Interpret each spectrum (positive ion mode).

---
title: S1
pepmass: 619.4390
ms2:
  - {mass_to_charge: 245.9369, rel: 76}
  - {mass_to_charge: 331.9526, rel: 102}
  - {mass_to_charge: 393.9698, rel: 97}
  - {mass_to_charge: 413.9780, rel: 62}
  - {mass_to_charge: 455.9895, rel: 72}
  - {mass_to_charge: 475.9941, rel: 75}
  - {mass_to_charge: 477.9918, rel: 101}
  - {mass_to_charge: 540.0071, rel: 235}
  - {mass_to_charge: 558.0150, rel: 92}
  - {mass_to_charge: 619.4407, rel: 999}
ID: The ion is C31H64NaO10+. Another ion of the same compound would help confirm this. tR 6.9 min.

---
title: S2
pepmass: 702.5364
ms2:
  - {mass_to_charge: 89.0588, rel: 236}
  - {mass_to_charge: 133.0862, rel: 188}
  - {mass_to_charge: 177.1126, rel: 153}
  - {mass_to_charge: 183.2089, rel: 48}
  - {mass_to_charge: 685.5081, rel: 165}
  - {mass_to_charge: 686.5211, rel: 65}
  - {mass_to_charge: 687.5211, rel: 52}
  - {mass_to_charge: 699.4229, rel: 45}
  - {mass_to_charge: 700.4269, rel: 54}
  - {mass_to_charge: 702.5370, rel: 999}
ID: Ion C35H76NO12+, likely [M+NH4]+ of C35H72O12; structure open. This scan alone may not settle the call. (p = 0.70). tR 6.9 min.
Candidates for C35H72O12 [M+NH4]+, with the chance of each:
- CCCCCCCCCCCCCOCCOCCOCCOCCOCCOCCOCCOCCOCCOCCOCCO: 13%
- CC(C)CCCCCCCCCCOCCOCCOCCOCCOCCOCCOCCOCCOCCOCCOCCO: 4%
- something else: 83%
Peaks:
- 89.0588 C4H9O2+
- 133.0862 C6H13O3+
- 177.1126 C8H17O4+
- 685.5081 C35H73O12+ loss of NH3
- 702.5370 C35H76NO12+ precursor

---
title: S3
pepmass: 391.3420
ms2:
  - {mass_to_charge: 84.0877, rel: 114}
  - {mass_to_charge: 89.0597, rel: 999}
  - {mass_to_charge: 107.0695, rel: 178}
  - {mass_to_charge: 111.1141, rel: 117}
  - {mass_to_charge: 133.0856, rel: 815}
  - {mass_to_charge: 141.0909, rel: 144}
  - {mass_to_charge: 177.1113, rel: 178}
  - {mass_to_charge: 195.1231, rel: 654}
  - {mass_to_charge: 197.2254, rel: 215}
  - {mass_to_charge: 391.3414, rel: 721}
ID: Tentatively 2-[2-[2-(2-tetradecoxyethoxy)ethoxy]ethoxy]ethanol, CCCCCCCCCCCCCCOCCOCCOCCOCCO or a related isomer (C22H46O5, [M+H]+). Class: Organooxygen compounds. (p = 0.69). tR 7.3 min.
Candidates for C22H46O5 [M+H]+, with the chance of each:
- 2-[2-[2-(2-tetradecoxyethoxy)ethoxy]ethoxy]ethanol, CCCCCCCCCCCCCCOCCOCCOCCOCCO: 69%
- something else: 31%
Peaks:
- 107.0695 C4H11O3+
- 141.0909 C8H13O2+
- 195.1231 C8H19O5+ loss of C14H28
- 197.2254 C14H29+ loss of C8H18O5
- 391.3414 C22H47O5+ precursor

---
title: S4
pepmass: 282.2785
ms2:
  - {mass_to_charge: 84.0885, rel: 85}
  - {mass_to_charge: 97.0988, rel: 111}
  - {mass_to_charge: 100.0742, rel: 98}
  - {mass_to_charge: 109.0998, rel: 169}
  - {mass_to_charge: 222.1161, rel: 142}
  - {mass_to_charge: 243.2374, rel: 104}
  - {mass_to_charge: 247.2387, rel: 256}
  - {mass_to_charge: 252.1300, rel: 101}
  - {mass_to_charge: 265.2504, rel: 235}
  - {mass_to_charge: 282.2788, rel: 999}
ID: The ion is C18H36NO+. tR 7.2 min.

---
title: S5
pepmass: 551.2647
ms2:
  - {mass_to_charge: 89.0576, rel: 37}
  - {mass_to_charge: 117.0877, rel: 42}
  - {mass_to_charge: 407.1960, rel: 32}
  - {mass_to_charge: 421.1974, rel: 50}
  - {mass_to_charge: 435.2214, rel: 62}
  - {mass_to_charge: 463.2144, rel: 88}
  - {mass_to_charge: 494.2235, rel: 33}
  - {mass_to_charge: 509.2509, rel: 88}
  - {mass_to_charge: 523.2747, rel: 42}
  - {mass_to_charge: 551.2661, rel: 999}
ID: Best ion formula, uncertain: C33H35N4O4+. (p = 0.59). tR 6.9 min.
Peaks:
- 407.1960 C24H27N2O4+ loss of C9H8N2
- 421.1974 C24H27N3O4+•
- 463.2144 C29H27N4O2+ loss of C4H8O2
- 509.2509 C31H33N4O3+ loss of C2H2O
- 551.2661 C33H35N4O4+ precursor

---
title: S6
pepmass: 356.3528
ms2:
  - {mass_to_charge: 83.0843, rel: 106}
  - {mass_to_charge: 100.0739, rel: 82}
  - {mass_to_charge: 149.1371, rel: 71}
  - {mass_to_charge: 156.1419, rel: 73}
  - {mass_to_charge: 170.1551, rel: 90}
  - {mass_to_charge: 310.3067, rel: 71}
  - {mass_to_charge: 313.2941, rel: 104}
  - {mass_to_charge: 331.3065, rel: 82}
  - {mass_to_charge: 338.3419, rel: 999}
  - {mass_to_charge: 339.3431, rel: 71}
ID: The ion is C22H46NO2+. This scan alone may not settle the call. (p = 0.97). tR 7.1 min.
Peaks:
- 338.3419 C22H44NO+ loss of H2O

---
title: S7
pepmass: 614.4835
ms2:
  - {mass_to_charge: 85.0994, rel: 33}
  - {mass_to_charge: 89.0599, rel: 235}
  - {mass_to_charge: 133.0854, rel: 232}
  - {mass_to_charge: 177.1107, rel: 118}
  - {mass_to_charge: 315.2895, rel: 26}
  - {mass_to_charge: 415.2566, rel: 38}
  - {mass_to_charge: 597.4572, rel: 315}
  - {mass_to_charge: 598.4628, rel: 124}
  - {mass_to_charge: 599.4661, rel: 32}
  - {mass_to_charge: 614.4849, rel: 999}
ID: Tentatively CCCCCCCCCCCCCOCCOCCOCCOCCOCCOCCOCCOCCOCCO or a related isomer (C31H64O10, [M+NH4]+). Class: Organooxygen compounds. (p = 0.51). tR 6.9 min.
Candidates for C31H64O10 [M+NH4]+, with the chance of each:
- CCCCCCCCCCCCCOCCOCCOCCOCCOCCOCCOCCOCCOCCO: 37%
- CC(C)CCCCCCCCCCOCCOCCOCCOCCOCCOCCOCCOCCOCCO: 6%
- CCCCCCCCCCC(C)COCCOCCOCCOCCOCCOCCOCCOCCOCCO: 4%
- something else: 53%
Peaks:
- 89.0599 C4H9O2+
- 133.0854 C6H13O3+
- 177.1107 C8H17O4+
- 315.2895 C19H39O3+
- 597.4572 C31H65O10+ loss of NH3
- 614.4849 C31H68NO10+ precursor

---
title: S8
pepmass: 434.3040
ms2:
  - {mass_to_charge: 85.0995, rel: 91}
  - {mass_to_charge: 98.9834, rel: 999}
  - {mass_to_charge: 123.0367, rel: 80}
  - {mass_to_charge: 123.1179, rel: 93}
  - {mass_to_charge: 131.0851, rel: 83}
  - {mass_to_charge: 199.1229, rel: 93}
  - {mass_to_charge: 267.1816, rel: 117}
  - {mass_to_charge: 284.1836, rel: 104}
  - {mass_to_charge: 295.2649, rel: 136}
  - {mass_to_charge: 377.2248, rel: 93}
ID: Small ions: 131.0851 C10H11+. Tentative formulas, best first: C22H45NO5P+, score 0.27. tR 7.4 min.

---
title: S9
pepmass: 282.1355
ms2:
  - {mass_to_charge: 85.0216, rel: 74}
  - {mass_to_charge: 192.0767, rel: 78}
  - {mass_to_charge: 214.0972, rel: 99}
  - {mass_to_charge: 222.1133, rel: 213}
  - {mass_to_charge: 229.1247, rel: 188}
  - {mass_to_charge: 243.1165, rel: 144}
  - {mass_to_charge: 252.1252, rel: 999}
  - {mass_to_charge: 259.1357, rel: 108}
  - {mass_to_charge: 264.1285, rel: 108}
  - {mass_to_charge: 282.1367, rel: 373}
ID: Neutral losses: CH2O to 252.1252, C2H4O2 to 222.1133. tR 7.1 min.

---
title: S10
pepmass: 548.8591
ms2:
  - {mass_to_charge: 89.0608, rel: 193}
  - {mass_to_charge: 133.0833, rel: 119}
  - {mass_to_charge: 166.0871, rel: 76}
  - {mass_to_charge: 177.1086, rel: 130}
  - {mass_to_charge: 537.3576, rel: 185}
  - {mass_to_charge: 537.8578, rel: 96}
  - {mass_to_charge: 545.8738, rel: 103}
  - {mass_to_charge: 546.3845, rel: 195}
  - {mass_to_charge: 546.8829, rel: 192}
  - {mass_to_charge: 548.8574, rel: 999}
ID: Unknown. tR 7.0 min.

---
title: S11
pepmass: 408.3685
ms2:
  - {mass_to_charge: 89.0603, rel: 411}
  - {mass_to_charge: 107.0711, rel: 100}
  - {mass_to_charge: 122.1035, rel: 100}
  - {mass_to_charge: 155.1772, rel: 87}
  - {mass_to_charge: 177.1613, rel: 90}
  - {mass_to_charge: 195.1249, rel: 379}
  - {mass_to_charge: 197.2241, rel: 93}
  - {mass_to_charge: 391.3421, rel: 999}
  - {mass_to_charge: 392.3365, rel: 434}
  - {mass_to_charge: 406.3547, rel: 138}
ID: Best ion formula, uncertain: C22H50NO5+. (p = 0.53). tR 7.3 min.
Peaks:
- 107.0711 C4H11O3+
- 391.3421 C22H47O5+ loss of NH3
- 392.3365 C21H46NO5+ loss of CH4

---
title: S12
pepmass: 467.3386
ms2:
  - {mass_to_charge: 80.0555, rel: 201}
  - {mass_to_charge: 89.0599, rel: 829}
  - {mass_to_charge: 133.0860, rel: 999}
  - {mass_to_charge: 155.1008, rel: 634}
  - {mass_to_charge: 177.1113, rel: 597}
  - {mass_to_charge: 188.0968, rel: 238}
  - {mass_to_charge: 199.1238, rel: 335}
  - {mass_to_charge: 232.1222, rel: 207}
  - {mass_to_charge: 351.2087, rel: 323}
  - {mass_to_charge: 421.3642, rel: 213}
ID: Best ion formula, uncertain: C27H47O6+. This scan alone may not settle the call. tR 7.3 min.

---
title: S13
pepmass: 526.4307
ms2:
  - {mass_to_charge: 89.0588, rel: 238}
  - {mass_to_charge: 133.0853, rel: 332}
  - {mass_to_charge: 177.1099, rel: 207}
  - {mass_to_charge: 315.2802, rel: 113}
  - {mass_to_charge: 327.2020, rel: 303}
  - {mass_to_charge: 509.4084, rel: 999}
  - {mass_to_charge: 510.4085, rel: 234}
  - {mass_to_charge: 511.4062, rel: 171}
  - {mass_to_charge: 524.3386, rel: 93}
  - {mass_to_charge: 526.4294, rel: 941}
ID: Best ion formula, uncertain: C27H60NO8+. Another ion of the same compound would help confirm this. tR 6.9 min.

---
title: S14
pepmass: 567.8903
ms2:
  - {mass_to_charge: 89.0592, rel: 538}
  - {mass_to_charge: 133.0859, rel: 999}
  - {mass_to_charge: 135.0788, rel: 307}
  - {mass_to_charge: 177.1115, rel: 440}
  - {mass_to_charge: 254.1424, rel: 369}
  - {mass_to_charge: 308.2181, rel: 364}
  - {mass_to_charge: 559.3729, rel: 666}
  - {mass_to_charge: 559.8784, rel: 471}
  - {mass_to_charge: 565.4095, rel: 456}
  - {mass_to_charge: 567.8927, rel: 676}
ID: Small ions: 133.0859 C6H13O3+, 89.0592 C4H9O2+. Commonly read as 133.0859 (polyethylene glycol unit), 89.0592 (polyethylene glycol unit), though other structures fit. tR 7.0 min.

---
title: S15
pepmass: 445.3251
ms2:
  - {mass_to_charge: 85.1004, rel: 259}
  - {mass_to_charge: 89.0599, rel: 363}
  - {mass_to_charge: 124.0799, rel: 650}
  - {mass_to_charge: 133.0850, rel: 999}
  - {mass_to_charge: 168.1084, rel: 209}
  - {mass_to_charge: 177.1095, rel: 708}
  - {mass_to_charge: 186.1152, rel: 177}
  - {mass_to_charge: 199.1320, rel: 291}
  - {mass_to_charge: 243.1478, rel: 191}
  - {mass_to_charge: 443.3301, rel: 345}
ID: Small ions: 89.0599 C4H9O2+, 85.1004 C6H13+. Commonly read as 89.0599 (polyethylene glycol unit), though other structures fit. tR 7.4 min.

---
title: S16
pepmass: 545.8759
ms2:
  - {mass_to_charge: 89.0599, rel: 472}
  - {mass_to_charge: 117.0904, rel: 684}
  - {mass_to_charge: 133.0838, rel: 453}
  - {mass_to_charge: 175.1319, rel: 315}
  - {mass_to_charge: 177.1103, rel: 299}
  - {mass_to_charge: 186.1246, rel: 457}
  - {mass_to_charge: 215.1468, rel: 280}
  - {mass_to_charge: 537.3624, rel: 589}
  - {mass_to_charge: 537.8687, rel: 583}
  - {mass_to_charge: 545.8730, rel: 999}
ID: Small ions: 89.0599 C4H9O2+. Commonly read as 89.0599 (polyethylene glycol unit), though other structures fit. tR 7.0 min.

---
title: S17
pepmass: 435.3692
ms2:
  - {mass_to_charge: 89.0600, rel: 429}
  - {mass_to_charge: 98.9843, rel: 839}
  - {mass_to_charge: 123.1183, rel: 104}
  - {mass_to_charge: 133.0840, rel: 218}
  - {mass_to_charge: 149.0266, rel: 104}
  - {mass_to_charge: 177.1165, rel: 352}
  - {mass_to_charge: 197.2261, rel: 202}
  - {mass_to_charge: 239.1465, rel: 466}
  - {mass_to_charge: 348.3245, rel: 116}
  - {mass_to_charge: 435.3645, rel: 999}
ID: Ion C24H51O6+, likely [M+H]+ of C24H50O6; structure open. tR 7.3 min.

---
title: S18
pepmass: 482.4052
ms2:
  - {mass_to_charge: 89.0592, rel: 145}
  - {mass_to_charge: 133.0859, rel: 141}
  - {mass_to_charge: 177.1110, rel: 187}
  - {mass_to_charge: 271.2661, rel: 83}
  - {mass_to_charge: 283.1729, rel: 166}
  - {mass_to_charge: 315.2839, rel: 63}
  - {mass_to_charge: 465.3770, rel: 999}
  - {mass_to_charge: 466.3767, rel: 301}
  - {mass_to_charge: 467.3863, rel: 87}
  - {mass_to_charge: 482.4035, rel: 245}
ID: Best ion formula, uncertain: C25H56NO7+. Another ion of the same compound would help confirm this. (p = 0.73). tR 6.9 min.
Peaks:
- 283.1729 C12H27O7+ loss of C13H29N
- 465.3770 C25H53O7+ loss of NH3
- 482.4035 C25H56NO7+ precursor

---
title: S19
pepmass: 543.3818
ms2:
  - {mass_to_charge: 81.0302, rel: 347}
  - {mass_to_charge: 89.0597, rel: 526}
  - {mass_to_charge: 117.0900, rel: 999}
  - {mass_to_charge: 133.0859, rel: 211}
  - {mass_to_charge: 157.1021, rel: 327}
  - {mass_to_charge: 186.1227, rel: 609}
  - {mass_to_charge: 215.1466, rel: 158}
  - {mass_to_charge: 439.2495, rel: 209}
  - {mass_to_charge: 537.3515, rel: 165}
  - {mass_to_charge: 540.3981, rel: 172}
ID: Small ions: 133.0859 C6H13O3+, 89.0597 C4H9O2+. Commonly read as 133.0859 (polyethylene glycol unit), 89.0597 (polyethylene glycol unit), though other structures fit. tR 7.0 min.

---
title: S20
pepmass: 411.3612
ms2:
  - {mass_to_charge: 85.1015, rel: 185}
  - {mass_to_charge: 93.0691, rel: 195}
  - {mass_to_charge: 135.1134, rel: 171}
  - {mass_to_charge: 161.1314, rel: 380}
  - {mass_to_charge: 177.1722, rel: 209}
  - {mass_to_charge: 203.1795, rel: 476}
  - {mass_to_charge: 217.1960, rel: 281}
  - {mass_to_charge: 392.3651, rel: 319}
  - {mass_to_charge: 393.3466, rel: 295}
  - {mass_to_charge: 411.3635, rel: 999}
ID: Best ion formula, uncertain: C29H47O+. tR 7.3 min.

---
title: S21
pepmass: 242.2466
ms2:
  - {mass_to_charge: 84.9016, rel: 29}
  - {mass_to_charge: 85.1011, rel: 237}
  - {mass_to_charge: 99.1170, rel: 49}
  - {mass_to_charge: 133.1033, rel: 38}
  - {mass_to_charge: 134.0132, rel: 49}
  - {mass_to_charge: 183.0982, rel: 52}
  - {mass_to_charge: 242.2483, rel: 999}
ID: The ion is C15H32NO+. This scan alone may not settle the call. (p = 0.96). tR 7.0 min.
Peaks:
- 85.1011 C6H13+ loss of C9H19NO
- 99.1170 C7H15+ loss of C8H17NO
- 242.2483 C15H32NO+ precursor

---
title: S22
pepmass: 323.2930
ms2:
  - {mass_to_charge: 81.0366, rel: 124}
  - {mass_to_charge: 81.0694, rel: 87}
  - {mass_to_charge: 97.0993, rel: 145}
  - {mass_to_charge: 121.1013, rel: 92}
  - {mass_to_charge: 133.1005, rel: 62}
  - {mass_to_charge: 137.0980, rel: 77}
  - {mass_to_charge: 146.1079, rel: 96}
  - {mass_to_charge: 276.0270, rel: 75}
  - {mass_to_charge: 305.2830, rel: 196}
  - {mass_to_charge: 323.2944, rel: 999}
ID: The ion is C21H39O2+. This scan alone may not settle the call. tR 7.2 min.

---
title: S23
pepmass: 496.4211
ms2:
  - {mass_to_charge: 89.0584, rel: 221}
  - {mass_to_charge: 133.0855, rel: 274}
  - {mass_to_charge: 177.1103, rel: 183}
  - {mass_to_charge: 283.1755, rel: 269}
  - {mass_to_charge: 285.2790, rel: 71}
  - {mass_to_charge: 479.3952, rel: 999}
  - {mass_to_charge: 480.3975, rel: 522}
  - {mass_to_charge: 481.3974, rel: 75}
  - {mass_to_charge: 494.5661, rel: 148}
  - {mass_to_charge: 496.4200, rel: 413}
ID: Best ion formula, uncertain: C26H58NO7+. This scan alone may not settle the call. (p = 0.73). tR 7.3 min.
Candidates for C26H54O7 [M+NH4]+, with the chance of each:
- 3,6,9,12,15,18-Hexaoxadotriacontan-1-ol, CCCCCCCCCCCCCCOCCOCCOCCOCCOCCOCCO: 29%
- something else: 71%
Peaks:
- 283.1755 C12H27O7+
- 479.3952 C26H55O7+ loss of NH3
- 496.4200 C26H58NO7+ precursor

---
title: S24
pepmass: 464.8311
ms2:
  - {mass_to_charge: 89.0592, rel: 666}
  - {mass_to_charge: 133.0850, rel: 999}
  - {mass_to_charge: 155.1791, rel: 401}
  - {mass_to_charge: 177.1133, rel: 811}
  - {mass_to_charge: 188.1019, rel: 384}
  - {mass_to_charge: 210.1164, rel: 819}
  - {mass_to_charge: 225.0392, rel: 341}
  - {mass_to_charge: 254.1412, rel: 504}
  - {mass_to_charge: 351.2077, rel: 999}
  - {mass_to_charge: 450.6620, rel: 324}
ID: Small ions: 155.1791 C11H23+, 89.0592 C4H9O2+. Commonly read as 89.0592 (polyethylene glycol unit), though other structures fit. tR 7.4 min.

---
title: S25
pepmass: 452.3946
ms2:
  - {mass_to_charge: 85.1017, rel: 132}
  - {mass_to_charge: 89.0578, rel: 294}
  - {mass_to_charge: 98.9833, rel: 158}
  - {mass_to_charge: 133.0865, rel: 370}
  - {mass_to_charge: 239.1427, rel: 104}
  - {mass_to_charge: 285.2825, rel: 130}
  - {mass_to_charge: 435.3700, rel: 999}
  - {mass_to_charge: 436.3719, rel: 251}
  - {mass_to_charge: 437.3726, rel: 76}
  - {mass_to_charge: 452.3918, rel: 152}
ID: The ion is C24H54NO6+. This scan alone may not settle the call. tR 7.3 min.

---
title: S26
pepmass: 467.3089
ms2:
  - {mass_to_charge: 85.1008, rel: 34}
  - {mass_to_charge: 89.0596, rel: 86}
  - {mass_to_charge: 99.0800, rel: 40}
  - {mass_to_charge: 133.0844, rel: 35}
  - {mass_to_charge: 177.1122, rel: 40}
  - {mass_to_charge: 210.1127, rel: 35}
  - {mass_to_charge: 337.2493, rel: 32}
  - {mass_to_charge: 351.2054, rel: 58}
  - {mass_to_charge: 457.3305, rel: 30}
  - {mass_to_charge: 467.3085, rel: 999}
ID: Small ions: 89.0596 C4H9O2+, 85.1008 C6H13+. Commonly read as 89.0596 (polyethylene glycol unit), though other structures fit. tR 7.4 min.

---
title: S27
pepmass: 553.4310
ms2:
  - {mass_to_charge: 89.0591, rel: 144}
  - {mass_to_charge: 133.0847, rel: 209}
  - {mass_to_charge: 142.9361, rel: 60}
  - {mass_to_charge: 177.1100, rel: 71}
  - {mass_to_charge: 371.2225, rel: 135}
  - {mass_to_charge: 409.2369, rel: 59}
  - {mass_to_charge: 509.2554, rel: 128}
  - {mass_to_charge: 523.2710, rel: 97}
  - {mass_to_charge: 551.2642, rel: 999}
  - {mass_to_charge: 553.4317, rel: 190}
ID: The ion is C29H61O9+. This scan alone may not settle the call. Much of the strong signal is not assigned to this ion. tR 6.9 min.

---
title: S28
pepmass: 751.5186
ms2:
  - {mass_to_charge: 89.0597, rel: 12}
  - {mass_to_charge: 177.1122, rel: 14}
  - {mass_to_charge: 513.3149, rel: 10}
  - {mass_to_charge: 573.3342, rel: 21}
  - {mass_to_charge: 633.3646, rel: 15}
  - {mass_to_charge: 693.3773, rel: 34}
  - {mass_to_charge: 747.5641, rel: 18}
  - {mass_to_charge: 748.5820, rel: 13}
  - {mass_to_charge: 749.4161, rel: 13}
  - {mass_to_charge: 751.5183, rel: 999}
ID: Best ion formula, uncertain: C37H76NaO13+. Another ion of the same compound would help confirm this. tR 6.8 min.

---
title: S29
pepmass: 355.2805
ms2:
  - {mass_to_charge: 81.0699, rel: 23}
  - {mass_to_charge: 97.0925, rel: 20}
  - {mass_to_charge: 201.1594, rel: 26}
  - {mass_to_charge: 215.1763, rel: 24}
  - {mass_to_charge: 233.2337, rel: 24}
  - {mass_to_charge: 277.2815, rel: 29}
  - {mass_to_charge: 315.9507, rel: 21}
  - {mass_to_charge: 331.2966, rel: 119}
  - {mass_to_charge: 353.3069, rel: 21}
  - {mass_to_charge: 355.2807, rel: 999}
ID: Best ion formula, uncertain: C19H40NaO4+. Another ion of the same compound would help confirm this. tR 7.0 min.

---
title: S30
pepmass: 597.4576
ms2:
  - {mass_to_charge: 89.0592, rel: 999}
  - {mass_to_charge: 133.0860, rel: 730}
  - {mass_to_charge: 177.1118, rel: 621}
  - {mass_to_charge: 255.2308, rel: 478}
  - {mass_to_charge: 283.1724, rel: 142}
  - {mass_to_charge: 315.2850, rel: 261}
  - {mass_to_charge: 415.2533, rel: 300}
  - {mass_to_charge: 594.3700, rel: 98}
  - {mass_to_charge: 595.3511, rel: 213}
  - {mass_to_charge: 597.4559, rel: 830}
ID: Best ion formula, uncertain: C31H65O10+. Class: Organooxygen compounds. (p = 0.90). tR 6.9 min.
Candidates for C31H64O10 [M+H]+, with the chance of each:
- CCCCCCCCCCCCCOCCOCCOCCOCCOCCOCCOCCOCCOCCO: 14%
- COCCCCCCC(OC)C(CCCCCCCCOCCOCCOCCOCCOCCOCCO)OC: 9%
- CCCCCCCC(CCCCC)OCCOCCOCCOCCOCCOCCOCCOCCOCCO: 3%
- something else: 74%
Peaks:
- 89.0592 C4H9O2+
- 133.0860 C6H13O3+
- 177.1118 C8H17O4+
- 255.2308 C16H31O2+
- 415.2533 C18H39O10+ loss of C13H26
- 597.4559 C31H65O10+ precursor

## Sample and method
Organism: Homo sapiens
Acquired on: maXis
Study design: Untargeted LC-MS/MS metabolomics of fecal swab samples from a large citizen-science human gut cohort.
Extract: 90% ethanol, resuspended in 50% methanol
Material: feces
Clinical group: unhealthy (not otherwise specified)
Study: AmericanGut3K dataset
MassIVE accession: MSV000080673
